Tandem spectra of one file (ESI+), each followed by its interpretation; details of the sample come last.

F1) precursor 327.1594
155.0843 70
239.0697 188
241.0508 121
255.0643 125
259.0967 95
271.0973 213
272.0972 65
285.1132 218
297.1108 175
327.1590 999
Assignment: Likely formula C20H22O4 ([M+H]+, ion C20H23O4+). tR 425 s.

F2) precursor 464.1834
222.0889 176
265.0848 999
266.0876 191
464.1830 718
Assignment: Ranked ion formulas (unconfirmed): C20H31N3NaO6S+ (score 0.22, explains 92%). tR 426 s.

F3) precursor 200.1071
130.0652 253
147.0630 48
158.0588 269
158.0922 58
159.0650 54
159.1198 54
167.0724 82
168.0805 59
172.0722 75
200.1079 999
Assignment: Likely formula C13H13NO ([M+H]+, ion C13H14NO+). tR 427 s.

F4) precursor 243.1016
131.0501 498 C9H7O+
159.0440 130 C10H7O2+
173.0550 83
176.0463 100 C10H8O3+•
187.0416 166
189.0552 999 C11H9O3+
190.0589 111
201.0572 299
215.0683 144
243.1019 986 C15H15O3+ (precursor)
Assignment: The ion is C15H15O3+. A better scan would help confirm this. (p = 0.98). tR 428 s.
Chance of each structure for C15H16O4 [M+H-H2O]+: 28% Auraptenol, C=C(C)C(O)Cc1c(OC)ccc2ccc(=O)oc12; 3% Micromarin F, COc1ccc2ccc(=O)oc2c1CC=C(C)CO; 69% something else

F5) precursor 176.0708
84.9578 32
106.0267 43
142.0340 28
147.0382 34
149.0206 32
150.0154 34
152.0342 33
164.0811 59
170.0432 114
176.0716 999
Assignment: Tentative composition C10H10NO2+. A better scan would help confirm this. tR 428 s.

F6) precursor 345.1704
131.0506 107
173.0596 85 C11H9O2+
187.0369 85
189.0543 325 C11H9O3+
192.0655 355
243.1027 999 C15H15O3+
243.1714 103
244.1021 185
260.1235 80
299.1608 107
Assignment: Likely formula C20H24O5 ([M+H]+, ion C20H25O5+). A better scan would help confirm this. (p = 0.85). tR 431 s.

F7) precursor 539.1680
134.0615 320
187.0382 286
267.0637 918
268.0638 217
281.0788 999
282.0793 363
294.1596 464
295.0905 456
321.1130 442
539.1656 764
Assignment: The ion is C30H28NaO8+. A better scan would help confirm this. tR 431 s.

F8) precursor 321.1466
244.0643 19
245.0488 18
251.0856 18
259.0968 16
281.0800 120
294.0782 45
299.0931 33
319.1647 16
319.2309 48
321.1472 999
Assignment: The ion is C19H22NaO3+. Another ion of the same compound would help confirm this. tR 433 s.

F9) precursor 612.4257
109.1007 40 C8H13+
133.1017 42 C10H13+
159.1185 42
185.1315 35
187.1497 41
201.1638 51 C15H21+
295.2423 53 C22H31+
492.3519 40
594.4151 34 C37H56NO5+
612.4255 999 C37H58NO6+ (precursor)
Assignment: Tentative composition C37H58NO6+. (p = 0.59). tR 434 s.

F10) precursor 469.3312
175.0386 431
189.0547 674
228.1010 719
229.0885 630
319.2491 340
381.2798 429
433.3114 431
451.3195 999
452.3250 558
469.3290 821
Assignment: The ion is C30H45O4+. tR 436 s.

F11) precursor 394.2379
105.0685 47
119.0851 71 C9H11+
121.0281 146 C7H5O2+
161.1327 999 C12H17+
162.1348 119
278.1468 87
308.1611 39
309.1756 33
392.2122 33
394.2401 537 C25H32NO3+ (precursor)
Assignment: Tentative composition C25H32NO3+. A better scan would help confirm this. (p = 0.86). tR 437 s.

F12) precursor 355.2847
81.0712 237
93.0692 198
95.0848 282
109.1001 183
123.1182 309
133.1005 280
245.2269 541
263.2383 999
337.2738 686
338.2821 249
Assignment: The ion is C21H39O4+. tR 437 s.

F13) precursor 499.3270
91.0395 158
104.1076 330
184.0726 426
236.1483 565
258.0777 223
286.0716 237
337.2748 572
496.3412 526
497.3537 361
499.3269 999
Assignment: Mass differences fit C6H10O5 to 337.2748. Fragments with one fitting formula: 104.1076 C5H14NO+, 91.0395 C3H7O3+. tR 439 s.

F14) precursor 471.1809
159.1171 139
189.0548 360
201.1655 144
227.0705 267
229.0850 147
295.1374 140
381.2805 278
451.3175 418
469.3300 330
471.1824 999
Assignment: Likely formula C29H26O6 ([M+H]+, ion C29H27O6+). tR 439 s.

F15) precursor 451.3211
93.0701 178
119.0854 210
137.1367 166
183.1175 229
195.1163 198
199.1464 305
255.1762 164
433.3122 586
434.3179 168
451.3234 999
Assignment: The ion is C30H43O3+. tR 440 s.

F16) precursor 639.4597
81.0315 149 C3H6NaO+
111.0412 192 C4H8NaO2+
147.1161 47 C11H15+
163.1462 60
169.0830 54 C7H14NaO3+
243.1731 319 C15H24NaO+
244.1756 102
331.2251 999 C19H32NaO3+
332.2289 211
Assignment: Tentative composition C38H64NaO6+. (p = 0.51). tR 441 s.

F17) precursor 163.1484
79.0543 60 C6H7+
81.0693 244 C6H9+
95.0854 34 C7H11+
107.0854 720 C8H11+
108.0886 52
121.1004 27
152.0313 26
163.1479 999 C12H19+ (precursor)
Assignment: The ion is C12H19+. A better scan would help confirm this. (p = 0.98). tR 441 s.

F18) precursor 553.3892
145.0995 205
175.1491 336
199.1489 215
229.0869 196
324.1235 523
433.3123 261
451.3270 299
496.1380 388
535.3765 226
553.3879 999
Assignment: Tentative composition C35H53O5+. tR 442 s.

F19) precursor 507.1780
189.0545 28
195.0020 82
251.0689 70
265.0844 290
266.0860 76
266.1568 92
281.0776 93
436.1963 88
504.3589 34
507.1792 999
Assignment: Tentative composition C30H28NaO6+. A better scan would help confirm this. tR 445 s.

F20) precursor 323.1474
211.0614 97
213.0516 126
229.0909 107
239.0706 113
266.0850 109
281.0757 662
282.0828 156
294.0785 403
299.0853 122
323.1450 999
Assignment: Unknown. tR 446 s.

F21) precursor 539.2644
95.0485 380 C6H7O+
183.0812 246 C13H11O+
281.0802 628 C17H13O4+
313.1444 523 C19H21O4+
359.1325 364
393.2020 294
419.1846 287 C26H27O5+
437.1981 339
537.3401 749
539.2618 999 C31H39O8+ (precursor)
Assignment: Tentative composition C31H39O8+. Another ion of the same compound would help confirm this. (p = 0.74). tR 448 s.

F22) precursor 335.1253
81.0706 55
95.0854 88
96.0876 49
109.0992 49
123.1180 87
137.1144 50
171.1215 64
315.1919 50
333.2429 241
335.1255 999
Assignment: Tentative composition C19H20NaO4+. Another ion of the same compound would help confirm this. tR 448 s.

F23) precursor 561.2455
203.0687 91 C10H12NaO3+
215.0399 65
229.0842 72 C12H14NaO3+
251.0650 122
259.0953 99
315.1628 90
335.1256 666 C19H20NaO4+
336.1276 138
476.2158 98 C27H33NaO6+•
561.2460 999 C31H38NaO8+ (precursor)
Assignment: Tentative composition C31H38NaO8+. A better scan would help confirm this. (p = 0.81). tR 448 s.

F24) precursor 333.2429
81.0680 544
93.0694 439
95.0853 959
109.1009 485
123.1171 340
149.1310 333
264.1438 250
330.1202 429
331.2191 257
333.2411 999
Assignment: The ion is C21H33O3+. Some main peaks are unassigned, so the spectrum may be mixed. tR 449 s.

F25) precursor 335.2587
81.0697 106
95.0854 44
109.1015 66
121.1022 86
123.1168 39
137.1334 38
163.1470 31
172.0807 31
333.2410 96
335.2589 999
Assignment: The ion is C21H35O3+. tR 450 s.

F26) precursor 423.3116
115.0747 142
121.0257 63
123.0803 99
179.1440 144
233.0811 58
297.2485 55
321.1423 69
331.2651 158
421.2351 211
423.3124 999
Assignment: Tentative composition C25H43O5+. A better scan would help confirm this. tR 450 s.

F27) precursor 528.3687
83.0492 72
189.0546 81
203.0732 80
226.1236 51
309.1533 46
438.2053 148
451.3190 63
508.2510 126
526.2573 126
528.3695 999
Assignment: Tentative composition C32H50NO5+. Another ion of the same compound would help confirm this. tR 452 s.

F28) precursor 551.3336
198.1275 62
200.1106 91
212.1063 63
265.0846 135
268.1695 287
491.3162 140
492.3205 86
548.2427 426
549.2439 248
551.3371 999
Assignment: Likely formula C32H48O6 ([M+Na]+, ion C32H48NaO6+). tR 453 s.

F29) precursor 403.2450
119.0845 27
133.1033 22
145.1040 29
159.1151 27
161.1329 97 C12H17+
241.1564 25 C15H22NaO+
301.1737 22
343.2278 170 C22H31O3+
344.2258 32
403.2465 999 C22H36NaO5+ (precursor)
Assignment: The ion is C22H36NaO5+. A better scan would help confirm this. (p = 0.90). tR 453 s.

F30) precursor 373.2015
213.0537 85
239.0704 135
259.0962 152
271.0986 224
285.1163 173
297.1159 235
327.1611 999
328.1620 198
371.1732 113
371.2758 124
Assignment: The ion is C22H29O5+. tR 454 s.

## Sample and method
Species: Citrus sinensis
MS platform: maXis 4G
Study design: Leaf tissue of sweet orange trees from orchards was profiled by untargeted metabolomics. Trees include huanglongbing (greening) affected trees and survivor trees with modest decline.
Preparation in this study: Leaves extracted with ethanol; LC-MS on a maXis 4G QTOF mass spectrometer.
Extract: ethanol
Method: maXis 4G LC-MS
Material: leaf
Data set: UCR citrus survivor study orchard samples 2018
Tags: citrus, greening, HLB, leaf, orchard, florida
